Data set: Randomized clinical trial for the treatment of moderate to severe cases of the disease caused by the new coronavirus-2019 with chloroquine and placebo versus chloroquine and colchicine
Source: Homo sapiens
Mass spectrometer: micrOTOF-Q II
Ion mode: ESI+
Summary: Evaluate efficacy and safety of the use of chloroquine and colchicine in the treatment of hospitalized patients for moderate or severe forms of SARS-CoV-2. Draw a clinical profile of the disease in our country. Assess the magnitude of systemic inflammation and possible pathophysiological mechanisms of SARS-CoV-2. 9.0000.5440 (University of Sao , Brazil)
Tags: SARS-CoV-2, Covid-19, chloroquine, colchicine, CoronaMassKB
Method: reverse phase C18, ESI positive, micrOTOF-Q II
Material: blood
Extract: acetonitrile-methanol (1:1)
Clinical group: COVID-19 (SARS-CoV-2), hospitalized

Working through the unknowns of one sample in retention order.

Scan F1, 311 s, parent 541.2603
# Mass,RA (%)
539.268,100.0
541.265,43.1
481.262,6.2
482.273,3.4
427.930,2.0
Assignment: Ion formula probably C22H46KO12+. This ion alone may not settle the call. Much of the strong signal is not assigned to this ion.

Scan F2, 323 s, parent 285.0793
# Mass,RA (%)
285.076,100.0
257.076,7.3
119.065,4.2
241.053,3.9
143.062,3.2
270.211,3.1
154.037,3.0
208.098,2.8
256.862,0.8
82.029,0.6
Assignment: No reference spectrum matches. Candidate ion formulas, none certain: C14H13N4OS+ (score 0.33, explains 71%). Low-mass fragments fit 82.029 C4H4NO+.

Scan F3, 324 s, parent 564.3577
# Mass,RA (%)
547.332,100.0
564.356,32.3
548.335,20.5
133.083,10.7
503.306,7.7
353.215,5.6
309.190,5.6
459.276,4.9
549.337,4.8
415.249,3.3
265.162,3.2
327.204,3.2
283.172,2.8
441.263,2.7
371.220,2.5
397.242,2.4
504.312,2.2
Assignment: [M+NH4]+ of C24H50O13, probably dodecaethylene glycol, OCCOCCOCCOCCOCCOCCOCCOCCOCCOCCOCCOCCO. Class: Organooxygen compounds.
Peak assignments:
  309.190 C14H29O7+ from *CCOCCOCCOCCOCCOCCOCCO
  459.276 C20H43O11+ from *OCCOCCOCCOCCOCCOCCOCCOCCOCCOCCO
  503.306 C22H47O12+ from *OCCOCCOCCOCCOCCOCCOCCOCCOCCOCCOCCO
  547.332 C24H51O13+ (loss of NH3)
  564.356 C24H54NO13+ precursor
Ranked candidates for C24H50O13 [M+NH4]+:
  dodecaethylene glycol, OCCOCCOCCOCCOCCOCCOCCOCCOCCOCCOCCOCCO 80%
  not listed 20%

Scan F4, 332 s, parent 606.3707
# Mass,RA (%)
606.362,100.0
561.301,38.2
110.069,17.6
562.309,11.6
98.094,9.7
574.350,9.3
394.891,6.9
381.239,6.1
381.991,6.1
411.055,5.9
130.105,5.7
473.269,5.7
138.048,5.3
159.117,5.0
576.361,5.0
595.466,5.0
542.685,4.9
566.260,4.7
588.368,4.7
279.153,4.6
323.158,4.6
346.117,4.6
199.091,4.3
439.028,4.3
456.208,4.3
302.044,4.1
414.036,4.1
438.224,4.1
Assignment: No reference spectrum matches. Formula: undetermined. Losses from the precursor: CH2O to 576.361. Low-mass fragments fit 159.117 C12H15+.

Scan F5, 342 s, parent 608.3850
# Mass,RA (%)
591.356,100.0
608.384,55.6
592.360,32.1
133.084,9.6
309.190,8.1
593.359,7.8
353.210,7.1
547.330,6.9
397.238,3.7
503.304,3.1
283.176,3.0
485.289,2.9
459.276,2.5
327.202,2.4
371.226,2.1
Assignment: [M+NH4]+ of C26H54O14, probably HO-PEG13-OH, OCCOCCOCCOCCOCCOCCOCCOCCOCCOCCOCCOCCOCCO.
Peak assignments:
  133.084 C6H13O3+ from *CCOCCOCCO
  309.190 C14H29O7+ from *CCOCCOCCOCCOCCOCCOCCO
  547.330 C24H51O13+ from *OCCOCCOCCOCCOCCOCCOCCOCCOCCOCCOCCOCCO
  591.356 C26H55O14+ (loss of NH3)
  608.384 C26H58NO14+ precursor
Ranked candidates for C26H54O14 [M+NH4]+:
  HO-PEG13-OH, OCCOCCOCCOCCOCCOCCOCCOCCOCCOCCOCCOCCOCCO 75%
  not listed 25%

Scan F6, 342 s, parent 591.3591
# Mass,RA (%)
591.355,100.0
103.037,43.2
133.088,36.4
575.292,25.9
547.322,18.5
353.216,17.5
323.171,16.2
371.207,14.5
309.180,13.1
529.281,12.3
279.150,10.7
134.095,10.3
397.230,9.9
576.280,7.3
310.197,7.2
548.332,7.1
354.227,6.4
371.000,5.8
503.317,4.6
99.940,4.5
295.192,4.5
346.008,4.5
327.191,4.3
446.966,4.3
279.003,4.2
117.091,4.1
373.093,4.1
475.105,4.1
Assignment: Ion formula probably C26H55O14+. This scan alone may not settle the call.

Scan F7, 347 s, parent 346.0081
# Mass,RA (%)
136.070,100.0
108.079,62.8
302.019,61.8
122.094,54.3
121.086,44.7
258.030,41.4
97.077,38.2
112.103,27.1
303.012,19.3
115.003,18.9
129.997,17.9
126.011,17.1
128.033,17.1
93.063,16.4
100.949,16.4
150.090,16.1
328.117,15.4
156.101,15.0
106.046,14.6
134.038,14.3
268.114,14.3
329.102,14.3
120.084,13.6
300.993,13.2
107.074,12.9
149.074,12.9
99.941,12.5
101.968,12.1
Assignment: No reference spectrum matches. Formula: undetermined. Losses from the precursor: CO2 to 302.019. Low-mass fragments fit 97.077 C5H9N2+.

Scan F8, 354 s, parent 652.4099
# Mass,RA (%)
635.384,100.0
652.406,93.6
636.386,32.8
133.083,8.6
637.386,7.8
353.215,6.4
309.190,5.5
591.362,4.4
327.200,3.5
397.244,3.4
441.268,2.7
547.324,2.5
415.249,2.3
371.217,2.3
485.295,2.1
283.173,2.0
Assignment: [M+NH4]+ of C28H58O15, probably HO-PEG14-OH, OCCOCCOCCOCCOCCOCCOCCOCCOCCOCCOCCOCCOCCOCCO. Class: Organooxygen compounds.
Peak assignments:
  309.190 C14H29O7+ from *CCOCCOCCOCCOCCOCCOCCO
  353.215 C16H33O8+ from *CCOCCOCCOCCOCCOCCOCCOCCO
  591.362 C26H55O14+ from *OCCOCCOCCOCCOCCOCCOCCOCCOCCOCCOCCOCCOCCO
  635.384 C28H59O15+ (loss of NH3)
  652.406 C28H62NO15+ precursor
Ranked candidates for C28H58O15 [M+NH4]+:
  HO-PEG14-OH, OCCOCCOCCOCCOCCOCCOCCOCCOCCOCCOCCOCCOCCOCCO 78%
  not listed 22%
